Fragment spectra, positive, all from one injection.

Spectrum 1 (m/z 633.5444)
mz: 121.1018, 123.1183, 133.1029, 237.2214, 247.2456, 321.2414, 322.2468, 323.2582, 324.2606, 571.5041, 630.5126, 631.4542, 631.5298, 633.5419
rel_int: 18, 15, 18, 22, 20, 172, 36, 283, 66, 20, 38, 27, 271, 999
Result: Fragments with one fitting formula: 121.1018 C9H13+. Candidate ion formulas, none certain: C35H73N2O7+ (score 0.11, explains 63%). Retention time: 535 s.

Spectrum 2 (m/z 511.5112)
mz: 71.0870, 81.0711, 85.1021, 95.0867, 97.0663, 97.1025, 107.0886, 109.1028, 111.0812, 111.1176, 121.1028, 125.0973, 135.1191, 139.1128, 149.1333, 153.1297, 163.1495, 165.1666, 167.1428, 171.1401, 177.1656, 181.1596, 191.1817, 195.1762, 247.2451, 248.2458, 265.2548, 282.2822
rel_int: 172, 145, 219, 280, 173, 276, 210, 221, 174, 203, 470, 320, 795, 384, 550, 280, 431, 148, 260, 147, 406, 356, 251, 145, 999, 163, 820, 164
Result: Fragments with one fitting formula: 163.1495 C12H19+, 149.1333 C11H17+, 139.1128 C9H15O+, 125.0973 C8H13O+, 111.1176 C8H15+, 111.0812 C7H11O+, 95.0867 C7H11+, 85.1021 C6H13+. Retention time: 583 s.

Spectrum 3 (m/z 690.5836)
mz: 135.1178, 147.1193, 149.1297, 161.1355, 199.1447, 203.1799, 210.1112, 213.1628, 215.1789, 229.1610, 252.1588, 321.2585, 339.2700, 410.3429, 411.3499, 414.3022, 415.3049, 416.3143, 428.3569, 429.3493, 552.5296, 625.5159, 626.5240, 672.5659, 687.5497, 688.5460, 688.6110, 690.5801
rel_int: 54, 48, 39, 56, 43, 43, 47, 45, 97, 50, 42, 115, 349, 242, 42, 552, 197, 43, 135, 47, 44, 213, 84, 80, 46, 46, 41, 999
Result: Fragments with one fitting formula: 135.1178 C10H15+. Retention time: 533 s.

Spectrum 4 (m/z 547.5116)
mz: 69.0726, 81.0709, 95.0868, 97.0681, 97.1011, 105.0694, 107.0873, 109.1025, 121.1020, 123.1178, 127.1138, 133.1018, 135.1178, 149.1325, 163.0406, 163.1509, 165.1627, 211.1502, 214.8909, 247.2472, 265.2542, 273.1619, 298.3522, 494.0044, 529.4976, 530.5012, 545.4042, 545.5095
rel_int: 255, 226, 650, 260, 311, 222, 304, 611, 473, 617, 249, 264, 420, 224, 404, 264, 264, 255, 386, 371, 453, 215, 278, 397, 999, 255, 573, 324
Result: Tentative composition C36H67O3+. A better scan would help confirm this. Retention time: 566 s.

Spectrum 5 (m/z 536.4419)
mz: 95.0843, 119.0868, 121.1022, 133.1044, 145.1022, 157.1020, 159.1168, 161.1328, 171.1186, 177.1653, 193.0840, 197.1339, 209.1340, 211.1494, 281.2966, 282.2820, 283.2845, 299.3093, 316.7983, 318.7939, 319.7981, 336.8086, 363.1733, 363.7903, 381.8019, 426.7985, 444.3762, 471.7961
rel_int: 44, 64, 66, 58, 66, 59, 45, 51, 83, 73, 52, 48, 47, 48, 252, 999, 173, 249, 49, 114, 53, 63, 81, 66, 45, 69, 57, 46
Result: Fragments with one fitting formula: 161.1328 C12H17+, 157.1020 C12H13+, 145.1022 C11H13+, 121.1022 C9H13+, 119.0868 C9H11+. Retention time: 589 s.

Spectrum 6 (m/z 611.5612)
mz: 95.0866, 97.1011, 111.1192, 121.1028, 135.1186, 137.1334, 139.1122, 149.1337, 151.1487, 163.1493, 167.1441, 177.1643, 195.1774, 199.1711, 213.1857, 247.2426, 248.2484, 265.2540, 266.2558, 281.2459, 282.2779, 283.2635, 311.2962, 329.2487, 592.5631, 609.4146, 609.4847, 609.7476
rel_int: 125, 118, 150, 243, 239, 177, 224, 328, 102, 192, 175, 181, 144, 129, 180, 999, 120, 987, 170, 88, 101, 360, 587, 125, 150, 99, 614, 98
ion: C7H11+, C7H13+, -, -, -, C10H17+, C9H15O+, C11H17+, C11H19+, C12H19+, C11H19O+, C13H21+, -, C12H23O2+, C13H25O2+, C18H31+, -, C18H33O+, -, -, -, C18H35O2+, C20H39O2+, -, -, -, -, -
Result: Tentative composition C38H75O5+. Retention time: 537 s.

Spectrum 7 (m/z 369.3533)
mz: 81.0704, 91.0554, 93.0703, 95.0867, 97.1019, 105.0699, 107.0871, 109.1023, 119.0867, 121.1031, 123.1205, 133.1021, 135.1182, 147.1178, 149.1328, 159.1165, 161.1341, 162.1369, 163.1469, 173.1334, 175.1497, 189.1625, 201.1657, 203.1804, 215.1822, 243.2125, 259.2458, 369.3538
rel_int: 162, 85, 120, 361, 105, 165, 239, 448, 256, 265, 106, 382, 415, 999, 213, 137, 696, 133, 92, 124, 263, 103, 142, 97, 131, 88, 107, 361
ion: C6H9+, C7H7+, C7H9+, C7H11+, C7H13+, C8H9+, -, C8H13+, C9H11+, -, -, C10H13+, C10H15+, C11H15+, C11H17+, -, C12H17+, -, -, C13H17+ (C14H28 lost), C13H19+ (C14H26 lost), -, C15H21+ (C12H24 lost), C15H23+ (C12H22 lost), -, C18H27+ (C9H18 lost), -, C27H45+ (precursor)
Result: Tentatively Cholesterol, CC(C)CCCC(C)C1CCC2C3CC=C4CC(O)CCC4(C)C3CCC12C (C27H46O, [M+H-H2O]+). Class: Steroids and steroid derivatives. Retention time: 558 s.
Structure candidates for C27H46O [M+H-H2O]+, most likely first: Cholesterol, CC(C)CCCC(C)C1CCC2C3CC=C4CC(O)CCC4(C)C3CCC12C: 59% | other: 41%

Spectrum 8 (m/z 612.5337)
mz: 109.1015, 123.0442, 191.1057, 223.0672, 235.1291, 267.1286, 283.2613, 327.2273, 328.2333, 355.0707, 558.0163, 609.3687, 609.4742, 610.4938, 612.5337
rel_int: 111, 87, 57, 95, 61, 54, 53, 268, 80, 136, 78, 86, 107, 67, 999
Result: The ion is C38H71NNaO3+. Another ion of the same compound would help confirm this. Retention time: 575 s.
